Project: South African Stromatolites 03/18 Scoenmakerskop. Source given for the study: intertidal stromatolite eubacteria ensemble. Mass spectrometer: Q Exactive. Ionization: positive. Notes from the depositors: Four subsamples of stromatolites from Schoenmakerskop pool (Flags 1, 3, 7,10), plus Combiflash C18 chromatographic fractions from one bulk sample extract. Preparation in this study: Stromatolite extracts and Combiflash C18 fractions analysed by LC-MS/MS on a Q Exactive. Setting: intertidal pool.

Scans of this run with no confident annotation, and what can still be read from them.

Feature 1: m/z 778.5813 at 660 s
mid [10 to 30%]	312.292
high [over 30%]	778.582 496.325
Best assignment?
Tentative composition C43H81NNaO9+. Confidence 0.52.
Fragment ions: m/z 496.325 C25H47NNaO7+; m/z 778.582 precursor

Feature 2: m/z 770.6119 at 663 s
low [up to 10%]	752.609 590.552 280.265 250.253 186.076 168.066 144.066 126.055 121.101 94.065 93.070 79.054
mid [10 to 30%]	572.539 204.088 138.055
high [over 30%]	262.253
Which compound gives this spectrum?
A weak lead: HexCer 38:2;O3, C44H83NO9, [M+H]+. Confidence 0.58.
Fragment ions: m/z 79.054 C6H7+; m/z 93.070 C7H9+; m/z 94.065 C6H8N+; m/z 121.101 C9H13+; m/z 126.055 C6H8NO2+; m/z 138.055 C7H8NO2+; m/z 144.066 C6H10NO3+; m/z 168.066 C8H10NO3+; m/z 186.076 C8H12NO4+; m/z 204.088 C8H14NO5+; m/z 250.253 C17H32N+; m/z 262.253 C18H32N+; m/z 280.265 C18H34NO+; m/z 572.539 C38H70NO2+; m/z 590.552 C38H72NO3+

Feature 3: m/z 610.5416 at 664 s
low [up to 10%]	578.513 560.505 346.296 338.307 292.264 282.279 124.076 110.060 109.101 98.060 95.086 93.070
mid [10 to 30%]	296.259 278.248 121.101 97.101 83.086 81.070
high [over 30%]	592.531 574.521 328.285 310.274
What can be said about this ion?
Ion C37H72NO5+, likely [M+H]+ of C37H71NO5; structure open. Confidence 0.80.
Fragment ions: m/z 81.070 C6H9+; m/z 83.086 C6H11+; m/z 93.070 C7H9+; m/z 95.086 C7H11+; m/z 97.101 C7H13+; m/z 98.060 C5H8NO+; m/z 109.101 C8H13+; m/z 110.060 C6H8NO+; m/z 121.101 C9H13+; m/z 124.076 C7H10NO+; m/z 278.248 C18H32NO+; m/z 282.279 C18H36NO+; m/z 292.264 C19H34NO+; m/z 296.259 C18H34NO2+; m/z 310.274 C19H36NO2+; m/z 328.285 C19H38NO3+; m/z 338.307 C21H40NO2+; m/z 346.296 C19H40NO4+; m/z 560.505 C36H66NO3+ loss of CH6O2; m/z 574.521 C37H68NO3+ loss of 2 H2O; m/z 578.513 C36H68NO4+ loss of CH4O; m/z 592.531 C37H70NO4+ loss of H2O

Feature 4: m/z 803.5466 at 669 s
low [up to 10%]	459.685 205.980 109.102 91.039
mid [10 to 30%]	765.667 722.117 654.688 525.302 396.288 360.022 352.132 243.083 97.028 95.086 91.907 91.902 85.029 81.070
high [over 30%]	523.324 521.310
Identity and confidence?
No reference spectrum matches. No confident formula. Fragments with one fitting formula: 109.102 C8H13+, 97.028 C5H5O2+, 95.086 C7H11+, 91.039 C3H7O3+, 85.029 C4H5O2+, 81.070 C6H9+.

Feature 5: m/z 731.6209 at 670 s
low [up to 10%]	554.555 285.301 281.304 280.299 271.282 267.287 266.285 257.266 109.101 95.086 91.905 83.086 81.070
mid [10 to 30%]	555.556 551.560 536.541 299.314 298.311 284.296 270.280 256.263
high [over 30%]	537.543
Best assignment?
Tentative composition C42H84NO8+. What was isolated is the M+1 isotope of that ion.

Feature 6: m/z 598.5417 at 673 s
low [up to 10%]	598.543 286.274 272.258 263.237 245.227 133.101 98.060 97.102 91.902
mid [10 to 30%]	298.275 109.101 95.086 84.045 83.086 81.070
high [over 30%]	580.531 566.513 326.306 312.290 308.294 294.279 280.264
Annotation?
Ion C36H72NO5+, likely [M+H]+ of C36H71NO5; structure open. Confidence 0.96.
Fragment ions: m/z 81.070 C6H9+; m/z 83.086 C6H11+; m/z 84.045 C4H6NO+; m/z 95.086 C7H11+; m/z 97.102 C7H13+; m/z 98.060 C5H8NO+; m/z 109.101 C8H13+; m/z 133.101 C10H13+; m/z 245.227 C18H29+; m/z 263.237 C18H31O+; m/z 272.258 C16H34NO2+; m/z 280.264 C18H34NO+; m/z 286.274 C17H36NO2+; m/z 294.279 C19H36NO+; m/z 298.275 C18H36NO2+; m/z 308.294 C20H38NO+; m/z 312.290 C19H38NO2+; m/z 326.306 C20H40NO2+; m/z 566.513 C35H68NO4+ loss of CH4O; m/z 580.531 C36H70NO4+ loss of H2O; m/z 598.543 precursor

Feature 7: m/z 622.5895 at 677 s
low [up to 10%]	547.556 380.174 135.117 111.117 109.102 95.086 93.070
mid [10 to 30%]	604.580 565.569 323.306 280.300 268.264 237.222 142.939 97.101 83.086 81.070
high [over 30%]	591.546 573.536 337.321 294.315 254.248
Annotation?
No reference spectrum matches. Ranked ion formulas (unconfirmed): C38H76N3O3+ (score 0.15, explains 95%). Mass differences fit H2O to 604.580, CH5N to 591.546. Fragments with one fitting formula: 135.117 C10H15+, 111.117 C8H15+, 109.102 C8H13+, 97.101 C7H13+, 95.086 C7H11+, 93.070 C7H9+, 83.086 C6H11+, 81.070 C6H9+.

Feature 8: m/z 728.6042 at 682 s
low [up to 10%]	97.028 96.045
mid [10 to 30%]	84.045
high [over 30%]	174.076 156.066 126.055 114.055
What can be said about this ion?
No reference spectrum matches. Ranked ion formulas (unconfirmed): C42H82NO8+ (score 0.88, explains 97%). If right, neutral C42H81NO8, [M+H]+. Assuming C42H82NO8+: fragment formulas: 174.076 C7H12NO4+, 156.066 C7H10NO3+, 126.055 C6H8NO2+, 114.055 C5H8NO2+, 97.028 C5H5O2+, 96.045 C5H6NO+, 84.045 C4H6NO+.
